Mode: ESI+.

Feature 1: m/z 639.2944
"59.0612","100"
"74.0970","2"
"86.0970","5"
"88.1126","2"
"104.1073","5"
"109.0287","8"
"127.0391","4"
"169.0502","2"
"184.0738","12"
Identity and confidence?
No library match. Formula: undetermined. Low-mass fragments fit 86.0970 C5H12N+, 59.0612 C2H7N2+. It comes off at 3.1 min.

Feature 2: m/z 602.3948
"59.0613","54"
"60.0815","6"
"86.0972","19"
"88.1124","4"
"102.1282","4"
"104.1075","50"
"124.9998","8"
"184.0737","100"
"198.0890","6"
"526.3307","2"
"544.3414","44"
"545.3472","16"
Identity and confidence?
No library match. Candidate ion formulas, none certain: C37H52N3O4+, score 0.10. Low-mass fragments fit 104.1075 C5H14NO+, 86.0972 C5H12N+, 60.0815 C3H10N+, 59.0613 C2H7N2+. It comes off at 3.1 min.

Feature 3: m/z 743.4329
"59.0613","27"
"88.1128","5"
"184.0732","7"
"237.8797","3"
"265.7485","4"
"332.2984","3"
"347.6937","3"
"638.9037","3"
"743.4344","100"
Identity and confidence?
Ion formula C37H68KO12+; adduct and structure open. Another ion of the same compound would help confirm this. It comes off at 3.1 min.

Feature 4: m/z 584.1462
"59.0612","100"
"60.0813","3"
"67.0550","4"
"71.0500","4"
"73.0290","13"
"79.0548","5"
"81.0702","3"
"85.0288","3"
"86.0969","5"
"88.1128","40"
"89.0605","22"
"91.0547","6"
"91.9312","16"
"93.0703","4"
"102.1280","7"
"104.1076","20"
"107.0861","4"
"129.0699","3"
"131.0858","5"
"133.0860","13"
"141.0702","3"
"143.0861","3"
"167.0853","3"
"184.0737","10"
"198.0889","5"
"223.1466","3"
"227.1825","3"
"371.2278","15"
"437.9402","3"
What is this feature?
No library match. Candidate ion formulas, none certain: C22H26N5O14+, score 0.13. Low-mass fragments fit 104.1076 C5H14NO+, 102.1280 C6H16N+, 91.0547 C7H7+, 89.0605 C4H9O2+, 88.1128 C5H14N+, 79.0548 C6H7+, 73.0290 C3H5O2+, 59.0612 C2H7N2+. It comes off at 3.2 min.

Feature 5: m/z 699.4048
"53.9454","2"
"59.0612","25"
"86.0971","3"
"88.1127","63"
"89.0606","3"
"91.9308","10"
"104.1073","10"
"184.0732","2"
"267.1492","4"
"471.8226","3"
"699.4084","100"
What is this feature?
Ion formula probably C35H64KO11+. Another ion of the same compound would help confirm this. It comes off at 3.2 min.

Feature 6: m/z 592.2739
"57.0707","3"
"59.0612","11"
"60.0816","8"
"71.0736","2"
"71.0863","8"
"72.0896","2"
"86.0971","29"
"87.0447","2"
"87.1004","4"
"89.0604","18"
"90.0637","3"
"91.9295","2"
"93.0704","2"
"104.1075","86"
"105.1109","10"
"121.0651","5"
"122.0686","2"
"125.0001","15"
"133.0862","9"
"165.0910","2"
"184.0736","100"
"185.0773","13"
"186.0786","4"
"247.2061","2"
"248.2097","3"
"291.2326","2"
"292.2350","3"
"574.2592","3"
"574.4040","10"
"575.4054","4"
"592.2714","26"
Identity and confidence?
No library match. Formula: undetermined. Low-mass fragments fit 104.1075 C5H14NO+, 89.0604 C4H9O2+, 86.0971 C5H12N+, 71.0863 C5H11+, 60.0816 C3H10N+, 59.0612 C2H7N2+. It comes off at 3.2 min.

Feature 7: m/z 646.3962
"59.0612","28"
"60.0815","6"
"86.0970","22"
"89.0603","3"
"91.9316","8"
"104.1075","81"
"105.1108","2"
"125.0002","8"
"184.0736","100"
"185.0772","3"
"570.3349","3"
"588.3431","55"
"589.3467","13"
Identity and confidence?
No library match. Formula: undetermined. Low-mass fragments fit 104.1075 C5H14NO+, 86.0970 C5H12N+, 60.0815 C3H10N+, 59.0612 C2H7N2+. It comes off at 3.2 min.

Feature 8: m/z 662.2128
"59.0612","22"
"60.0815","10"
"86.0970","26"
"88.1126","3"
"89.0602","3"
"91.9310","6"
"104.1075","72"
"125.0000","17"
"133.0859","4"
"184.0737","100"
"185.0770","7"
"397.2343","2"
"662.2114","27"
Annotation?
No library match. Formula: undetermined. Low-mass fragments fit 104.1075 C5H14NO+, 86.0970 C5H12N+, 60.0815 C3H10N+, 59.0612 C2H7N2+. It comes off at 3.2 min.

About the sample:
Source: Homo sapiens
Instrument: Q-Exactive
Preparation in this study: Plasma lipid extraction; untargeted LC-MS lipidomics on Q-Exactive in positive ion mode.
Clinical group: normal control
Material: plasma
Method: positive mode LC-MS, Q-Exactive
Title: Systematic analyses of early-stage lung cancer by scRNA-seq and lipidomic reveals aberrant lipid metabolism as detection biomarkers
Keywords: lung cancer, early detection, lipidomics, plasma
